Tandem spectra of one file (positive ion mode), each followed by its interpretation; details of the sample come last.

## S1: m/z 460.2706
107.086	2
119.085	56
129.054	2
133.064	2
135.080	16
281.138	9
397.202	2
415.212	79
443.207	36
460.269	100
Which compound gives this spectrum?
Ion formula probably C26H38NO6+. (p = 0.59). tR 47 s.
Peaks:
  119.085: C9H11+
  135.080: C9H11O+
  281.138: C15H21O5+
  415.212: C24H31O6+
  460.269: C26H38NO6+ precursor

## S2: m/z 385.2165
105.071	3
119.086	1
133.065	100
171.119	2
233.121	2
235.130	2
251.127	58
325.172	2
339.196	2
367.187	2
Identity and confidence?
Ion formula probably C22H29N2O4+. A better scan would help confirm this. (p = 0.86). tR 56 s.
Peaks:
  133.065: C9H9O+
  251.127: C14H19O4+

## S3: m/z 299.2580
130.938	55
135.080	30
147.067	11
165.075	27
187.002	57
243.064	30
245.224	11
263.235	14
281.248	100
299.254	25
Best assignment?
Ion C18H35O3+, likely [M+H]+ of C18H34O3; structure open. tR 53 s.

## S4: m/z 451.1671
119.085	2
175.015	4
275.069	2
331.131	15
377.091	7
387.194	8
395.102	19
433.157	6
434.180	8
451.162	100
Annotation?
Neutral losses: C4H8 to 395.102. Low-mass fragments fit 119.085 C9H11+. No formula scored well. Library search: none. tR 51 s.

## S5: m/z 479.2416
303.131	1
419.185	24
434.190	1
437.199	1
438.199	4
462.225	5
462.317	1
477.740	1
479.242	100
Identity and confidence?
Ion formula probably C27H36NaO6+. A better scan would help confirm this. (p = 0.75). tR 57 s.
Peaks:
  419.185: C24H28NaO5+
  479.242: C27H36NaO6+ precursor

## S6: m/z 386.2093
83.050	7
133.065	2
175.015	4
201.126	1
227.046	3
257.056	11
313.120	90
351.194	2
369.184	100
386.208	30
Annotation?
Ion formula probably C19H33NO5P+. (p = 0.57). tR 48 s.
Peaks:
  83.050: C5H7O+
  175.015: C6H8O4P+
  257.056: C11H14O5P+
  313.120: C15H22O5P+
  369.184: C19H30O5P+
  386.208: C19H33NO5P+ precursor

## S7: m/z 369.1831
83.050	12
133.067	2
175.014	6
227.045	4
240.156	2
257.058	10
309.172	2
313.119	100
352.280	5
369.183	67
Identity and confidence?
Ion formula probably C21H25N2O4+. (p = 0.73). tR 46 s.
Peaks:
  83.050: C5H7O+
  227.045: C12H7N2O3+
  313.119: C17H17N2O4+
  369.183: C21H25N2O4+ precursor

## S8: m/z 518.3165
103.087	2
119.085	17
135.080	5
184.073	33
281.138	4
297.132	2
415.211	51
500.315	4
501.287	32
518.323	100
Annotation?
Neutral losses: NH3 to 501.287. Low-mass fragments fit 119.085 C9H11+. Tentative formulas, best first: C29H44NO7+ (81% of fragment height). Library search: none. tR 54 s.

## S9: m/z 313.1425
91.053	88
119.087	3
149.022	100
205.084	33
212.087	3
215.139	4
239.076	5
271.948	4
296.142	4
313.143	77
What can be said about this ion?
[M+H]+ of C19H20O4; probably Benzyl butyl phthalate, CCCCOC(=O)c1ccccc1C(=O)OCc1ccccc1 or a near isomer. Class: Benzene and substituted derivatives. (p = 0.70). tR 61 s.
Structure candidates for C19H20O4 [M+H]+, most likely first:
  Benzyl butyl phthalate, CCCCOC(=O)c1ccccc1C(=O)OCc1ccccc1 (0.70)
  something else (0.30)
Peaks:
  91.053: C7H7+
  149.022: C8H5O3+
  205.084: C12H13O3+
  313.143: C19H21O4+ precursor

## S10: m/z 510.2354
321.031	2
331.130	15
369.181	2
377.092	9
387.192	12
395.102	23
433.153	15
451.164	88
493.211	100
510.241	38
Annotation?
Ion formula probably C22H42NO8P2+. A better scan would help confirm this. (p = 0.69). tR 52 s.
Peaks:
  395.102: C15H25O8P2+
  433.153: C19H31O7P2+
  451.164: C19H33O8P2+
  493.211: C22H39O8P2+
  510.241: C22H42NO8P2+ precursor

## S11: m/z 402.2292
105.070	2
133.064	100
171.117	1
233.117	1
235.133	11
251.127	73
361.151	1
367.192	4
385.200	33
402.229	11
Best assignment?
Ion formula probably C23H32NO5+. (p = 0.67). tR 62 s.
Peaks:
  133.064: C9H9O+
  235.133: C14H19O3+
  251.127: C14H19O4+
  367.192: C23H27O4+
  385.200: C23H29O5+
  402.229: C23H32NO5+ precursor

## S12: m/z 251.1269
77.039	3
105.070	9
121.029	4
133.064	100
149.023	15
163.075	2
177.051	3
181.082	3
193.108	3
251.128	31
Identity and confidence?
Ion C14H19O4+, likely [M+H]+ of C14H18O4; structure open. Class: Benzene and substituted derivatives. (p = 0.81). tR 56 s.
Peaks:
  105.070: C8H9+
  121.029: C7H5O2+
  133.064: C9H9O+
  149.023: C8H5O3+
  251.128: C14H19O4+ precursor

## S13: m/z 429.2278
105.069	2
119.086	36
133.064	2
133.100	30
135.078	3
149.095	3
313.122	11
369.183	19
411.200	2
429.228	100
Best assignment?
Ion C25H33O6+, likely [M+H]+ of C25H32O6; structure open. (p = 0.72). tR 49 s.
Structure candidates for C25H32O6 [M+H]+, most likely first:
  Cc1ccc(C2OC3COC(c4ccc(C(C)C)cc4)OC3C(C(O)CO)O2)cc1C (0.12)
  Cc1ccc(C2OCC3OC(c4ccc(C(C)C)cc4)OC(C(O)CO)C3O2)cc1C (0.06)
  something else (0.82)
Peaks:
  105.069: C8H9+
  119.086: C9H11+
  133.064: C9H9O+
  133.100: C10H13+
  149.095: C10H13O+
  313.122: C22H17O2+
  429.228: C25H33O6+ precursor

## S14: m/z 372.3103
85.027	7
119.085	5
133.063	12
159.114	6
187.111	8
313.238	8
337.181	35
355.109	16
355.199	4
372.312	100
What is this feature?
Composition C21H42NO4+; not identified further. tR 64 s.

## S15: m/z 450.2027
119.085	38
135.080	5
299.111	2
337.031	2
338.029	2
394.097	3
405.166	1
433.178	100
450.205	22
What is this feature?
Tentative formulas, best first: C25H28N3O5+ (77% of fragment height). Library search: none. tR 59 s.

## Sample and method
Species: Mus musculus
Sample metadata: treatment: high-fat diet plus streptozotocin, diet reversed to control; time: 24 weeks of age; strain: C57BL/6; material: plasma
Project: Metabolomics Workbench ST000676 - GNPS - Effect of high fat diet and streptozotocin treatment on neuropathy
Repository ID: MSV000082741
